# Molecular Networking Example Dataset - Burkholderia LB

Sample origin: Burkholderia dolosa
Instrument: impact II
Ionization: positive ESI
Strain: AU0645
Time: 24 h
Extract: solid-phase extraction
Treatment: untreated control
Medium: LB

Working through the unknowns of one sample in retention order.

Scan(Spectrum="F1", SelectedIonMz=746.3510, RtS=243, peaks=[(746.353, 100, "C35H52N7O9S+ precursor"), (244.165, 96, "C11H22N3O3+"), (217.133, 66, "C13H17N2O+"), (259.074, 20), (70.064, 18, "C4H8N+"), (226.155, 15, "C11H20N3O2+"), (245.168, 12), (147.112, 12, "C6H15N2O2+"), (292.129, 10), (129.102, 9, "C6H13N2O+")])
-> Likely formula C35H51N7O9S ([M+H]+, ion C35H52N7O9S+).
Candidates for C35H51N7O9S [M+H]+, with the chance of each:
- CS(=O)CCC(NC(=O)C1CCC(=O)N1)C(=O)N1CCCC1C(=O)NC(Cc1ccccc1)C(=O)N1CCCC1C(=O)NC(CCCCN)C(=O)O (in silico), p=20%
- not listed, p=80%

Scan(Spectrum="F2", SelectedIonMz=575.2795, RtS=243, peaks=[(575.281, 100, "C27H39N6O8+ precursor"), (70.064, 58, "C4H8N+"), (223.155, 48), (110.071, 40, "C5H8N3+"), (120.080, 39, "C8H10N+"), (183.149, 37, "C10H19N2O+"), (331.161, 30, "C13H23N4O6+"), (217.133, 24, "C13H17N2O+"), (211.143, 19, "C11H19N2O2+"), (245.128, 18, "C14H17N2O2+")])
-> [M+H]+ of C27H38N6O8; probably NC(=O)CCC(NC(=O)C1CCCN1C(=O)C1CCCN1C(=O)C(N)Cc1ccccc1)C(=O)NC(CO)C(=O)O or a near isomer. Likely class: Polypeptides.
Candidates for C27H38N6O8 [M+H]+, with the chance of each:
- NC(=O)CCC(NC(=O)C1CCCN1C(=O)C1CCCN1C(=O)C(N)Cc1ccccc1)C(=O)NC(CO)C(=O)O, p=74%
- not listed, p=26%

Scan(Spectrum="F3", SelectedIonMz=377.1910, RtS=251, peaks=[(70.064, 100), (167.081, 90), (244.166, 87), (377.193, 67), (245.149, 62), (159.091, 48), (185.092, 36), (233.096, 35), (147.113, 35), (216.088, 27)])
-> Mass differences fit C5H8O4 to 245.149. Fragments with one fitting formula: 70.064 C4H8N+. Formula candidates: C16H29N2O8+ (87% of fragment height).

Scan(Spectrum="F4", SelectedIonMz=499.2564, RtS=252, peaks=[(244.166, 100, "C11H22N3O3+"), (245.128, 91, "C14H17N2O2+"), (167.081, 51, "C8H11N2O2+"), (70.064, 44, "C4H8N+"), (375.190, 39), (246.131, 30), (314.170, 29, "C14H24N3O5+"), (185.092, 29, "C8H13N2O3+"), (217.132, 25, "C13H17N2O+"), (233.095, 25)])
-> Tentative composition C20H35N8O7+. This spectrum alone may not be enough to confirm it.

Scan(Spectrum="F5", SelectedIonMz=748.3671, RtS=252, peaks=[(244.165, 100, "C11H22N3O3+"), (748.370, 82, "C35H54N7O9S+ precursor"), (217.133, 29, "C13H17N2O+"), (261.090, 28), (233.095, 19), (70.064, 14, "C4H8N+"), (226.155, 12, "C11H20N3O2+"), (245.128, 12, "C14H17N2O2+"), (147.112, 12, "C6H15N2O2+"), (129.101, 8, "C6H13N2O+")])
-> [M+H]+ of C35H53N7O9S; probably CSCCC(NC(=O)C(N)CCC(=O)O)C(=O)N1CCCC1C(=O)NC(Cc1ccccc1)C(=O)N1CCCC1C(=O)NC(CCCCN)C(=O)O or a near isomer.
Candidates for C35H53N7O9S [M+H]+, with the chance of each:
- CSCCC(NC(=O)C(N)CCC(=O)O)C(=O)N1CCCC1C(=O)NC(Cc1ccccc1)C(=O)N1CCCC1C(=O)NC(CCCCN)C(=O)O, p=76%
- not listed, p=24%

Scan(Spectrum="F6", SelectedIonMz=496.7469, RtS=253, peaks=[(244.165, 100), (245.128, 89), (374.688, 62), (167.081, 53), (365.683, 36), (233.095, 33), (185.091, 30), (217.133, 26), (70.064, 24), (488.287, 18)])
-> Fragments with one fitting formula: 70.064 C4H8N+.

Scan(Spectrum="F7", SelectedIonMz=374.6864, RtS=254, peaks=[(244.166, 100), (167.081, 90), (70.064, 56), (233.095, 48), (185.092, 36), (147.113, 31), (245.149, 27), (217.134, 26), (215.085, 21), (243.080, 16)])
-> Fragments with one fitting formula: 70.064 C4H8N+.

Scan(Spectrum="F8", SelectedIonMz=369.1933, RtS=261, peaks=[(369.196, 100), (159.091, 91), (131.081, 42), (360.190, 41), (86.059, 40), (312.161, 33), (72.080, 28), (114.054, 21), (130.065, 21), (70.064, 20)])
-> Fragments with one fitting formula: 86.059 C4H8NO+, 72.080 C4H10N+, 70.064 C4H8N+.

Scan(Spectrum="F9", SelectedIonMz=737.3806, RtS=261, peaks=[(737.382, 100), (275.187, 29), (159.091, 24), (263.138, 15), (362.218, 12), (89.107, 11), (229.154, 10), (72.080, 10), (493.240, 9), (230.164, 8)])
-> Fragments with one fitting formula: 89.107 C4H13N2+, 72.080 C4H10N+.

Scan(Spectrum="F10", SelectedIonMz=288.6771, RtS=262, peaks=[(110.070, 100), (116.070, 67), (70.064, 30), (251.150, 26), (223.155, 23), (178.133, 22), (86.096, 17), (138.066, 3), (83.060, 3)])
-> Fragments with one fitting formula: 86.096 C5H12N+, 70.064 C4H8N+.

Scan(Spectrum="F11", SelectedIonMz=489.2685, RtS=267, peaks=[(245.128, 100, "C14H17N2O2+"), (229.154, 24, "C11H21N2O3+"), (263.139, 18, "C14H19N2O3+"), (70.064, 15, "C4H8N+"), (489.275, 12, "C25H37N4O6+ precursor"), (120.080, 8, "C8H10N+"), (136.075, 5, "C8H10NO+"), (217.134, 3)])
-> [M+H]+ of C25H36N4O6; a weak lead is CC(C)CC(N)C(=O)N1CCCC1C(=O)NC(Cc1ccc(O)cc1)C(=O)N1CCCC1C(=O)O or something close to it.
Candidates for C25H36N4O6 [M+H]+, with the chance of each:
- CC(C)CC(N)C(=O)N1CCCC1C(=O)NC(Cc1ccc(O)cc1)C(=O)N1CCCC1C(=O)O, p=19%
- CCC(C)C(N)C(=O)N1CCCC1C(=O)NC(Cc1ccc(O)cc1)C(=O)N1CCCC1C(=O)O (in silico), p=3%
- not listed, p=78%

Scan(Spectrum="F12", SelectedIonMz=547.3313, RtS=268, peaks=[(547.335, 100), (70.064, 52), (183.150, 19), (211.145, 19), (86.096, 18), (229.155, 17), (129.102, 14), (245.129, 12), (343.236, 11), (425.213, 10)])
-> Fragments with one fitting formula: 86.096 C5H12N+, 70.064 C4H8N+.

Scan(Spectrum="F13", SelectedIonMz=540.3359, RtS=271, peaks=[(540.340, 100, "C26H46N5O7+ precursor"), (211.144, 50, "C11H19N2O2+"), (70.064, 50, "C4H8N+"), (183.149, 44, "C10H19N2O+"), (86.096, 29, "C5H12N+"), (427.256, 24), (330.203, 20), (215.140, 19, "C10H19N2O3+"), (126.055, 17, "C6H8NO2+"), (98.060, 14, "C5H8NO+")])
-> [M+H]+ of C26H45N5O7; a weak lead is CCC(C)C(N)C(=O)N1CCCC1C(=O)N1CCCC1C(=O)NC(CC(C)C)C(=O)NC(C(=O)O)C(C)O or something close to it. Likely class: Polypeptides.
Candidates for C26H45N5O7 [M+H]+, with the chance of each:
- CCC(C)C(N)C(=O)N1CCCC1C(=O)N1CCCC1C(=O)NC(CC(C)C)C(=O)NC(C(=O)O)C(C)O, p=28%
- CCC(C)C(N)C(=O)N1CCCC1C(=O)N1CCCC1C(=O)NC(C(=O)NC(C(=O)O)C(C)O)C(C)CC (in silico), p=3%
- CC(C)CC(N)C(=O)N1CCCC1C(=O)N1CCCC1C(=O)NC(CC(C)C)C(=O)NC(C(=O)O)C(C)O (in silico), p=3%
- not listed, p=66%

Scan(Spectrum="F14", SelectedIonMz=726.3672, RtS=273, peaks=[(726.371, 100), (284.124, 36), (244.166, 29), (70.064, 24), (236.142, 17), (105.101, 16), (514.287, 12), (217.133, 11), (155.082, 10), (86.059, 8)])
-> Fragments with one fitting formula: 105.101 C4H13N2O+, 86.059 C4H8NO+, 70.064 C4H8N+.

Scan(Spectrum="F15", SelectedIonMz=659.3370, RtS=277, peaks=[(245.113, 100), (659.339, 46, "C32H47N6O9+ precursor"), (217.133, 30, "C13H17N2O+"), (70.064, 27, "C4H8N+"), (489.234, 19), (415.234, 6), (171.112, 6, "C8H15N2O2+"), (169.097, 4, "C8H13N2O2+"), (268.166, 4, "C13H22N3O3+"), (120.080, 4, "C8H10N+")])
-> [M+H]+ of C32H46N6O9; probably CC(NC(=O)C(N)C(C)C)C(=O)N1CCCC1C(=O)NC(Cc1ccccc1)C(=O)N1CCCC1C(=O)NC(CCC(=O)O)C(=O)O or a near isomer.
Candidates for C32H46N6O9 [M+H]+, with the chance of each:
- CC(NC(=O)C(N)C(C)C)C(=O)N1CCCC1C(=O)NC(Cc1ccccc1)C(=O)N1CCCC1C(=O)NC(CCC(=O)O)C(=O)O, p=78%
- not listed, p=22%

Scan(Spectrum="F16", SelectedIonMz=710.3727, RtS=278, peaks=[(710.375, 100, "C29H56N7O11S+ precursor"), (220.147, 23, "C9H22N3OS+"), (307.179, 19), (438.201, 15, "C16H32N5O7S+"), (104.052, 12, "C4H10NS+"), (72.080, 8, "C4H10N+"), (491.234, 8), (89.106, 8, "C4H13N2+"), (86.059, 7, "C4H8NO+"), (131.081, 7, "C5H11N2O2+")])
-> Likely formula C29H55N7O11S ([M+H]+, ion C29H56N7O11S+).

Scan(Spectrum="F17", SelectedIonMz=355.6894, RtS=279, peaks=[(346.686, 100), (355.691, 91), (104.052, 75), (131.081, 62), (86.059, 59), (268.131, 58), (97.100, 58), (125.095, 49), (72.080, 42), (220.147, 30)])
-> Fragments with one fitting formula: 97.100 C7H13+, 86.059 C4H8NO+, 72.080 C4H10N+.

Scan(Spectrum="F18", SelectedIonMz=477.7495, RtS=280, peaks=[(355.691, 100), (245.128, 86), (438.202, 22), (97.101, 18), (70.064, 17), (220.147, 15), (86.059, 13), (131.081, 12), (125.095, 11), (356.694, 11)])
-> Fragments with one fitting formula: 97.101 C7H13+, 86.059 C4H8NO+, 70.064 C4H8N+.

Scan(Spectrum="F19", SelectedIonMz=361.2061, RtS=282, peaks=[(361.208, 100, "C15H29N4O6+ precursor"), (131.081, 62, "C5H11N2O2+"), (86.059, 57, "C4H8NO+"), (298.156, 44), (127.111, 41, "C8H15O+"), (114.054, 31, "C5H8NO2+"), (72.080, 28, "C4H10N+"), (70.064, 16, "C4H8N+"), (289.151, 15, "C11H21N4O5+ (C4H8O lost)"), (257.186, 12, "C13H25N2O3+")])
-> Tentative composition C15H29N4O6+. This spectrum alone may not be enough to confirm it.
Candidates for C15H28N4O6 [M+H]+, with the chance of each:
- Lys-Val-Asp, CC(C)C(NC(=O)C(N)CCCCN)C(=O)NC(CC(=O)O)C(=O)O, p=11%
- not listed, p=89%

Scan(Spectrum="F20", SelectedIonMz=721.4067, RtS=282, peaks=[(721.409, 100, "C30H57N8O12+ precursor"), (334.209, 17), (247.176, 16, "C10H23N4O3+"), (465.232, 15), (131.081, 14, "C5H11N2O2+"), (86.059, 13, "C4H8NO+"), (89.107, 10, "C4H13N2+"), (72.080, 9, "C4H10N+"), (257.186, 7, "C13H25N2O3+"), (113.070, 6, "C5H9N2O+")])
-> Tentative composition C30H57N8O12+.

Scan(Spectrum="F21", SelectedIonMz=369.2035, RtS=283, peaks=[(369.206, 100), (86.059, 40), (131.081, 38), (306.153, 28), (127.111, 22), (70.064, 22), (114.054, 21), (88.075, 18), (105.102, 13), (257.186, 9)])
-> Fragments with one fitting formula: 105.102 C4H13N2O+, 88.075 C4H10NO+, 86.059 C4H8NO+, 70.064 C4H8N+.

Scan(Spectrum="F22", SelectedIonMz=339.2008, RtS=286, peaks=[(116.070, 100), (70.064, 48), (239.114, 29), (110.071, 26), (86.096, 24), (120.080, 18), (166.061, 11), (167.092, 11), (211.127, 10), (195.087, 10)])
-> Fragments with one fitting formula: 116.070 C5H10NO2+, 86.096 C5H12N+, 70.064 C4H8N+.

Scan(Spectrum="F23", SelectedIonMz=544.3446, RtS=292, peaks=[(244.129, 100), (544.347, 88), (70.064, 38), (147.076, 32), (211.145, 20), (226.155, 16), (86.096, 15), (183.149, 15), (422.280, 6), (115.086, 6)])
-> Fragments with one fitting formula: 115.086 C5H11N2O+, 86.096 C5H12N+, 70.064 C4H8N+.

Scan(Spectrum="F24", SelectedIonMz=377.2262, RtS=292, peaks=[(244.129, 100), (173.128, 83, "C8H17N2O2+"), (70.064, 83, "C4H8N+"), (201.123, 51, "C9H17N2O3+"), (147.076, 33, "C5H11N2O3+"), (100.075, 32, "C5H10NO+"), (86.096, 23, "C5H12N+"), (313.162, 23, "C16H25O6+ (CH8N2O lost)"), (127.111, 20, "C8H15O+"), (130.049, 17, "C5H8NO3+")])
-> Tentative composition C17H33N2O7+. This spectrum alone may not be enough to confirm it.

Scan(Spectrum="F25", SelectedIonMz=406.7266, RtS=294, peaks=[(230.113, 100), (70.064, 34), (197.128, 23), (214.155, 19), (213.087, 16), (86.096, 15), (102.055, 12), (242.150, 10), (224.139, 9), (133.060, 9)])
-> Fragments with one fitting formula: 102.055 C4H8NO2+, 86.096 C5H12N+, 70.064 C4H8N+.

Scan(Spectrum="F26", SelectedIonMz=553.3317, RtS=296, peaks=[(326.207, 100, "C16H28N3O4+"), (229.154, 63, "C11H21N2O3+"), (200.139, 20, "C9H18N3O2+"), (327.210, 17), (70.064, 15, "C4H8N+"), (553.334, 11, "C26H45N6O7+ precursor"), (230.158, 7), (86.096, 7, "C5H12N+"), (155.118, 5, "C8H15N2O+"), (126.054, 4, "C6H8NO2+")])
-> [M+H]+ of C26H44N6O7; a weak lead is CCC(C)C(NC(=O)C(N)CC(N)=O)C(=O)N1CCCC1C(=O)N1CCCC1C(=O)NC(CC(C)C)C(=O)O or something close to it.
Candidates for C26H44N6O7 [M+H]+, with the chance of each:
- CCC(C)C(NC(=O)C(N)CC(N)=O)C(=O)N1CCCC1C(=O)N1CCCC1C(=O)NC(CC(C)C)C(=O)O, p=30%
- CCC(C)C(NC(=O)C1CCCN1C(=O)C1CCCN1C(=O)C(NC(=O)C(N)CC(N)=O)C(C)CC)C(=O)O (in silico), p=10%
- not listed, p=60%

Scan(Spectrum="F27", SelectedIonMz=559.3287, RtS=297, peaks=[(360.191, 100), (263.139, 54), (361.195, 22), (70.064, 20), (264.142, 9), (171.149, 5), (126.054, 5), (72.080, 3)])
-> [M+H]+ of C29H43N5O6; a weak lead is CC(C)C(N)C(=O)NC(C(=O)N1CCCC1C(=O)N1CCCC1C(=O)NC(Cc1ccccc1)C(=O)O)C(C)C or something close to it. The selected precursor is its M+1 isotope peak.

Scan(Spectrum="F28", SelectedIonMz=674.3478, RtS=298, peaks=[(674.350, 100, "C32H48N7O9+ precursor"), (217.133, 32, "C13H17N2O+"), (70.064, 31, "C4H8N+"), (120.080, 29, "C8H10N+"), (226.118, 23, "C10H16N3O3+"), (527.283, 17), (245.128, 14, "C14H17N2O2+"), (430.229, 14), (323.172, 7), (198.123, 7, "C9H16N3O2+")])
-> [M+H]+ of C32H47N7O9; probably CC(C)C(NC(=O)C(CO)NC(=O)C(CCC(N)=O)NC(=O)C1CCCN1C(=O)C1CCCN1C(=O)C(N)Cc1ccccc1)C(=O)O or a near isomer. Likely class: Polypeptides.
Candidates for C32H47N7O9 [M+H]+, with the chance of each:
- CC(C)C(NC(=O)C(CO)NC(=O)C(CCC(N)=O)NC(=O)C1CCCN1C(=O)C1CCCN1C(=O)C(N)Cc1ccccc1)C(=O)O, p=76%
- not listed, p=24%

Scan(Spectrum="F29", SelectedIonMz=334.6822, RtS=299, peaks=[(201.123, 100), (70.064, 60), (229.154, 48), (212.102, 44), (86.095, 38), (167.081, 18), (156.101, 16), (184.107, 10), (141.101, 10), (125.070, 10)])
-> Fragments with one fitting formula: 86.095 C5H12N+, 70.064 C4H8N+.

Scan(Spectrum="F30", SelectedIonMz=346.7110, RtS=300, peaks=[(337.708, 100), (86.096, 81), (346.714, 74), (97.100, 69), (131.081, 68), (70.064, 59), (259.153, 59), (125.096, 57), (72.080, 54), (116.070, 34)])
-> Fragments with one fitting formula: 116.070 C5H10NO2+, 97.100 C7H13+, 86.096 C5H12N+, 72.080 C4H10N+, 70.064 C4H8N+.

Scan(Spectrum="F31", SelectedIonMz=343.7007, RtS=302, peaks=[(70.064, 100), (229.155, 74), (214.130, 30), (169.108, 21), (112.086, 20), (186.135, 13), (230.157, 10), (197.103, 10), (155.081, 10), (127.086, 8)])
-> Fragments with one fitting formula: 70.064 C4H8N+.

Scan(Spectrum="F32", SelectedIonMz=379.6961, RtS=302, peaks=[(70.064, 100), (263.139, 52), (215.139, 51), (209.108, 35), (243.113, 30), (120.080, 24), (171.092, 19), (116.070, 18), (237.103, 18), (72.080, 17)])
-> Fragments with one fitting formula: 116.070 C5H10NO2+, 72.080 C4H10N+, 70.064 C4H8N+.

Scan(Spectrum="F33", SelectedIonMz=686.3952, RtS=304, peaks=[(686.398, 100, "C33H52N9O7+ precursor"), (229.155, 38, "C11H21N2O3+"), (197.103, 16), (70.064, 15, "C4H8N+"), (169.108, 12, "C7H13N4O+"), (413.230, 11), (112.086, 9, "C5H10N3+"), (155.081, 9, "C7H11N2O2+"), (573.315, 8), (249.098, 7)])
-> [M+H]+ of C33H51N9O7; a weak lead is CCC(C)C(NC(=O)C1CCCN1C(=O)C(Cc1ccccc1)NC(=O)C1CCCN1C(=O)CNC(=O)C(N)CCCNC(=N)N)C(=O)O or something close to it.
Candidates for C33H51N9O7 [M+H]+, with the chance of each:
- CCC(C)C(NC(=O)C1CCCN1C(=O)C(Cc1ccccc1)NC(=O)C1CCCN1C(=O)CNC(=O)C(N)CCCNC(=N)N)C(=O)O, p=67%
- not listed, p=33%

Scan(Spectrum="F34", SelectedIonMz=505.2988, RtS=304, peaks=[(229.155, 100, "C11H21N2O3+"), (70.064, 26, "C4H8N+"), (136.075, 19, "C8H10NO+"), (86.096, 12, "C5H12N+"), (230.158, 11), (201.124, 5, "C9H17N2O3+"), (249.160, 4, "C14H21N2O2+"), (120.081, 4), (183.149, 4)])
-> [M+H]+ of C26H40N4O6; a weak lead is CCC(C)C(NC(=O)C1CCCN1C(=O)C(NC(=O)C(N)Cc1ccc(O)cc1)C(C)CC)C(=O)O or something close to it.
